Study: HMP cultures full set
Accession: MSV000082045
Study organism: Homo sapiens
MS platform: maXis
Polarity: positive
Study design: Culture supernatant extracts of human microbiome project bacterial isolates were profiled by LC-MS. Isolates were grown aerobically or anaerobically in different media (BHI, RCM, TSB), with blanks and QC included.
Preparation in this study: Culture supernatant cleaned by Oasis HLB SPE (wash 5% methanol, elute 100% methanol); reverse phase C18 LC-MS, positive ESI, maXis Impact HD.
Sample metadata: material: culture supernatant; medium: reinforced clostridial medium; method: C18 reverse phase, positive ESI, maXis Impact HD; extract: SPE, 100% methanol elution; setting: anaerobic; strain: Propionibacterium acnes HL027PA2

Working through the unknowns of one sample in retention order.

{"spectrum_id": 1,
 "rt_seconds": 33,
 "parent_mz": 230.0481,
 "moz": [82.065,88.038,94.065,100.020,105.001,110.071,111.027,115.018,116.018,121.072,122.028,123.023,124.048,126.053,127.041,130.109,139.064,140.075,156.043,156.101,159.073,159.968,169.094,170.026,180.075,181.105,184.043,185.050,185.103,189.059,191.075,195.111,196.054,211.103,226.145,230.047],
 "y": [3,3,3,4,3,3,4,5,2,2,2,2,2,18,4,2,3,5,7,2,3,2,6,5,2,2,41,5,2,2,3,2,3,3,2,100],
 "ion": ["C5H8N+","C3H6NO2+","C6H8N+","C4H6NS+","C3H5O2S+","","C6H7S+","","","","C3H8NO2S+","","","","C9H5N+•","","","","","","","","","C7H8NO2S+","","","C8H10NO2S+","C8H11NO2S+•","","","","","","","","precursor"]}
Best ion formula, uncertain: C9H12NO4S+. Confidence 0.60.

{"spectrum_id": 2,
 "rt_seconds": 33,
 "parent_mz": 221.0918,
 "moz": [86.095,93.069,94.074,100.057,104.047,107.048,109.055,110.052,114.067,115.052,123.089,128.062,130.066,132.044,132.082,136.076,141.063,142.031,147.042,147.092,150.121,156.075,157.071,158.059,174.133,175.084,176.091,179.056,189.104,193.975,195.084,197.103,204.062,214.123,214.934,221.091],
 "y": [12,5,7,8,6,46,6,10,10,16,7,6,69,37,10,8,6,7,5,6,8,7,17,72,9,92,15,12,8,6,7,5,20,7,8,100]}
Ion formula C11H13N2O3+; adduct and structure open. This scan alone may not settle the call.

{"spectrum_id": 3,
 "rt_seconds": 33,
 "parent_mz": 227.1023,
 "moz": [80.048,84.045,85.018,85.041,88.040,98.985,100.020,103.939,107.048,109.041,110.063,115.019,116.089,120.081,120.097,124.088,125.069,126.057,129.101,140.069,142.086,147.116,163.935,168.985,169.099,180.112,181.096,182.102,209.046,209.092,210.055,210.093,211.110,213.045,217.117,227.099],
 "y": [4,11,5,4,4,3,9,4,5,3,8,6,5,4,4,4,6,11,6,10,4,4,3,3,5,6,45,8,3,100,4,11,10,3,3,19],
 "ion": ["","","","","","","","","C7H7O+","","","","","C8H10N+","","","","","C6H13N2O+","C7H10NO2+","","","","","","","C9H13N2O2+","","","C10H13N2O3+","","","","","",""]}
Ion C10H15N2O4+, likely [M+H]+ of C10H14N2O4; structure open. Confidence 0.82.

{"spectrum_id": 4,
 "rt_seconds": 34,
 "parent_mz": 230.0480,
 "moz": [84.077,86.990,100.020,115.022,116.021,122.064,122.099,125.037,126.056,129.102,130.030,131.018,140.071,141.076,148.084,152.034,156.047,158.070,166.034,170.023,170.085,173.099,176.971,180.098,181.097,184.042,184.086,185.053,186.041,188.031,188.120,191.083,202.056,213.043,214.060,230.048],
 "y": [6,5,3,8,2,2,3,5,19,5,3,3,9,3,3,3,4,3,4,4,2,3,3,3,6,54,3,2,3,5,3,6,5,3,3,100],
 "ion": ["","C3H3OS+","C4H6NS+","C5H7OS+","","","","","","","","","C7H10NO2+","","","C7H6NO3+","C7H10NOS+","","","","","","","","","C8H10NO2S+","","","","","","","","","","precursor"]}
Ion C9H12NO4S+, likely [M+H]+ of C9H11NO4S; structure open. Confidence 0.83.

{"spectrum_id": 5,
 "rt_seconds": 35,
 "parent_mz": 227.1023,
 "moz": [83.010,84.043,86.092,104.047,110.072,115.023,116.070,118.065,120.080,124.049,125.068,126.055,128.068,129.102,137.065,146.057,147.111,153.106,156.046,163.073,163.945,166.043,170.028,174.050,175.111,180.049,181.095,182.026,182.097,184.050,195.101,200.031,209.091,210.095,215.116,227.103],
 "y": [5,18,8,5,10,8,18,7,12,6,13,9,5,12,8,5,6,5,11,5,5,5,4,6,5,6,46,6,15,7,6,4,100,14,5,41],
 "ion": ["","","","","","","C5H10NO2+","C8H8N+","C8H10N+","","","C6H8NO2+","","C6H13N2O+","","","","","","","","","","","","","C9H13N2O2+","","","","","","C10H13N2O3+","","","precursor"]}
Ion C10H15N2O4+, likely [M+H]+ of C10H14N2O4; structure open. Confidence 0.78.

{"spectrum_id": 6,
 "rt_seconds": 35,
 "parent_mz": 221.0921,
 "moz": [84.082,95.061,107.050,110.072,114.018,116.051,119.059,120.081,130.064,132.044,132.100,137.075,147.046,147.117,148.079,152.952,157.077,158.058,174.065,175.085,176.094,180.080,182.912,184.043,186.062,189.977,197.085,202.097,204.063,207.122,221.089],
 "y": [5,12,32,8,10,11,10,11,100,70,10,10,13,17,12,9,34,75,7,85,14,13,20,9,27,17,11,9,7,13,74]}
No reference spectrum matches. Formula: undetermined. Precursor loses CH2O2 + H2O to 157.077. Low-mass fragments fit 120.081 C8H10N+, 114.018 C4H4NO3+, 95.061 C5H7N2+.

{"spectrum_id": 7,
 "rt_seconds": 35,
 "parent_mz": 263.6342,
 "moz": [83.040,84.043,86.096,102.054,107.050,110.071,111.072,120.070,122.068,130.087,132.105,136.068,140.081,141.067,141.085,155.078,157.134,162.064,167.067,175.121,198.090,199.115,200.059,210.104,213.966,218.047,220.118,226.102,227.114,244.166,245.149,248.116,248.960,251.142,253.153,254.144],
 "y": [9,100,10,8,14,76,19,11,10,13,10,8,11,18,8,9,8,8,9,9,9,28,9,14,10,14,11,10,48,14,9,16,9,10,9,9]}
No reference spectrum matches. Formula: undetermined.

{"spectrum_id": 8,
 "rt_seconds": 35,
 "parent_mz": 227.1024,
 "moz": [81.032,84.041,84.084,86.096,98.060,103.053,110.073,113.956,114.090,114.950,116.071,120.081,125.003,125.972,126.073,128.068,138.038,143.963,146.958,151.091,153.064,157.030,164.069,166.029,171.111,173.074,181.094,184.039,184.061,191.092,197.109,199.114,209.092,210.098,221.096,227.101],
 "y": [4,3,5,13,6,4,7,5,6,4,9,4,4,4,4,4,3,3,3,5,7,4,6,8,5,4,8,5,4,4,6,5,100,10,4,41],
 "ion": ["C5H5O+","","","C5H12N+","C5H8NO+","","","","C6H12NO+","","C5H10NO2+","","","","","","","","","","C7H9N2O2+","","","","C8H15N2O2+","","","","C8H10NO4+","","","","C10H13N2O3+","","","precursor"]}
Ion C10H15N2O4+, likely [M+H]+ of C10H14N2O4; structure open. Confidence 0.87.
Candidates for C10H14N2O4 [M+H]+, with the chance of each: PyroGlu-Pro, O=C1CCC(C(=O)N2CCCC2C(=O)O)N1, p=0.18; not listed, p=0.82

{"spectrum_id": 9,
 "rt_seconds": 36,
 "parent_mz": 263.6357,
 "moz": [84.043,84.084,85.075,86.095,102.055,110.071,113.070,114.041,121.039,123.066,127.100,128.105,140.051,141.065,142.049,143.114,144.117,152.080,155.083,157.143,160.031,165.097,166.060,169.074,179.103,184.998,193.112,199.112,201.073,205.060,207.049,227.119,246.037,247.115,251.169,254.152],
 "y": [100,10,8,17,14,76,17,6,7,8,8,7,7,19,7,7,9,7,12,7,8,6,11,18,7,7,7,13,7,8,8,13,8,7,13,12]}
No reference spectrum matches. Formula: undetermined.

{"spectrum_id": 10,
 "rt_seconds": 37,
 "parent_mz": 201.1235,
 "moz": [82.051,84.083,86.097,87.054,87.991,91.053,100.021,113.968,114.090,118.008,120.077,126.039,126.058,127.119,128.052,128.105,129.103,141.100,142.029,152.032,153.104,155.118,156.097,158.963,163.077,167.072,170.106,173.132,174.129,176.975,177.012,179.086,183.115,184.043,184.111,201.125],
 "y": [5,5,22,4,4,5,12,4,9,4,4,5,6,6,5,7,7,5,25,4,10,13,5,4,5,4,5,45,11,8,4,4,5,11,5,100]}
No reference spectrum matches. Formula: undetermined. Precursor loses CH2O2 to 155.118. Low-mass fragments fit 155.118 C8H15N2O+, 129.103 C6H13N2O+, 87.054 C3H7N2O+, 86.097 C5H12N+.

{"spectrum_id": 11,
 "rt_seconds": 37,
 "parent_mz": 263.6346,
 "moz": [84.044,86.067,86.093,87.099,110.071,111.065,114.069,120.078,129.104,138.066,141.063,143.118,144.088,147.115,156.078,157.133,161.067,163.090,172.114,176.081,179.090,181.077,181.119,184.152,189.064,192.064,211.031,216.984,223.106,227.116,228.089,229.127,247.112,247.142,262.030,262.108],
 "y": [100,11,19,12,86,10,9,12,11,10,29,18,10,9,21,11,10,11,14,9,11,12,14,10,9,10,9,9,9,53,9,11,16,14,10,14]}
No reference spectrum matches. Formula: undetermined.

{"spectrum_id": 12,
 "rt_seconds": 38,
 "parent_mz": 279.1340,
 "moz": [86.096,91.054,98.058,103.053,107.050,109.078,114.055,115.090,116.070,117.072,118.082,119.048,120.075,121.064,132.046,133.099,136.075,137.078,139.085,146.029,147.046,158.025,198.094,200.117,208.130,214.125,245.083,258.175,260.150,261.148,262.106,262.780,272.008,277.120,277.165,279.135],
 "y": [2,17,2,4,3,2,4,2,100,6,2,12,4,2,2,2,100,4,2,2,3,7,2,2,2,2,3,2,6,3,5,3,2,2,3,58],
 "ion": ["","C7H7+","","","","","","","C5H10NO2+","","","C8H7O+","","","","","C8H10NO+","","","","","","","","","","","","","","C14H16NO4+","","","","","precursor"]}
[M+H]+ of C14H18N2O4; probably tyrosyl-proline, NC(Cc1ccc(O)cc1)C(=O)N1CCCC1C(=O)O or a near isomer. Confidence 0.77.
Candidates for C14H18N2O4 [M+H]+, with the chance of each: tyrosyl-proline, NC(Cc1ccc(O)cc1)C(=O)N1CCCC1C(=O)O, p=0.77; not listed, p=0.23

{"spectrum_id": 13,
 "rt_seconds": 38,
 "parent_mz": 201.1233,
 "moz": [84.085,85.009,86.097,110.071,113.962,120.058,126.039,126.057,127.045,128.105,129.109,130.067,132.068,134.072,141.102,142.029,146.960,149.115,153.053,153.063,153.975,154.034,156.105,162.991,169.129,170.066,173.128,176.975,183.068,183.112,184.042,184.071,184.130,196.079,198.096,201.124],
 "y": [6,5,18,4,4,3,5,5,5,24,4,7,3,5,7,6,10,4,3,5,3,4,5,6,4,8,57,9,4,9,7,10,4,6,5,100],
 "ion": ["","","C5H12N+","","","","","","","","","","","","C7H13N2O+","","","","","","","","","","","","C8H17N2O2+","","","C9H15N2O2+","","","","","","precursor"]}
Ion C9H17N2O3+, likely [M+H]+ of C9H16N2O3; structure open. Confidence 0.82.
Candidates for C9H16N2O3 [M+H]+, with the chance of each: CC(C)CC1N=C(O)C(CO)N=C1O, p=0.19; Cyclo-(Ile-Ser), CCC(C)C1NC(=O)C(CO)NC1=O, p=0.14; N-[(3S)-1-(2-hydroxyethyl)-2-oxoazepan-3-yl]formamide, O=CNC1CCCCN(CCO)C1=O, p=0.05; not listed, p=0.62

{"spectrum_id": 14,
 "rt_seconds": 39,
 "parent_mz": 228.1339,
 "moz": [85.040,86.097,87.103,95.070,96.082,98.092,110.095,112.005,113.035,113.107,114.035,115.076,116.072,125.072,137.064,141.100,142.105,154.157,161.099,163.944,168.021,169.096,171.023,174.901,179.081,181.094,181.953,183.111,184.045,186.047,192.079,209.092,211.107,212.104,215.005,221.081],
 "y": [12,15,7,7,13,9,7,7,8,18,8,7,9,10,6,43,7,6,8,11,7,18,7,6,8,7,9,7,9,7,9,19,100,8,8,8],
 "ion": ["C3H5N2O+","C5H12N+","","","","","C7H12N+","","C4H5N2O2+","C6H13N2+","","C6H11O2+","","C6H9N2O+","","","","","","","","C8H13N2O2+","","","C9H11N2O2+","","","C9H15N2O2+","","","","","C10H15N2O3+","C9H14N3O3+","",""]}
Best ion formula, uncertain: C10H18N3O3+. Confidence 0.58.
Candidates for C10H17N3O3 [M+H]+, with the chance of each: CC(C)CC1NC(=O)C(CC(N)=O)NC1=O, p=0.29; Cordycedipeptide A, CCC(C)C1NC(=O)C(CC(N)=O)NC1=O, p=0.05; not listed, p=0.66

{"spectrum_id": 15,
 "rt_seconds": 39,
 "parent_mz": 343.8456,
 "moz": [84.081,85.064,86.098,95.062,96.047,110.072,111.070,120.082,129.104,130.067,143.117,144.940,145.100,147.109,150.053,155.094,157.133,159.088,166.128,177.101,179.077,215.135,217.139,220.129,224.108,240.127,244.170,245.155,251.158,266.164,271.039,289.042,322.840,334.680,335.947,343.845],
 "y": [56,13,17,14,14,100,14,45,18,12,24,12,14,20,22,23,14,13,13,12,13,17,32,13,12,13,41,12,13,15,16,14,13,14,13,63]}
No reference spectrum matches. Formula: undetermined. Low-mass fragments fit 84.081 C5H10N+. Commonly read as 84.081 (lysine or pipecolate immonium), though other structures fit.

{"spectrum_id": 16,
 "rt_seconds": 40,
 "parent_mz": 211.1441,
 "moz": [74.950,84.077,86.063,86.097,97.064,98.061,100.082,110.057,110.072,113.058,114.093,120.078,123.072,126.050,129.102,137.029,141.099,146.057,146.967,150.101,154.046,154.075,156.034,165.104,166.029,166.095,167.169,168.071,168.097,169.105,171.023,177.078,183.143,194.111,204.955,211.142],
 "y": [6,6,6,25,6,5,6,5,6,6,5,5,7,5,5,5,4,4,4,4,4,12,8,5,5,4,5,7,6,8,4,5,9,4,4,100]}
Best ion formula, uncertain: C11H19N2O2+.
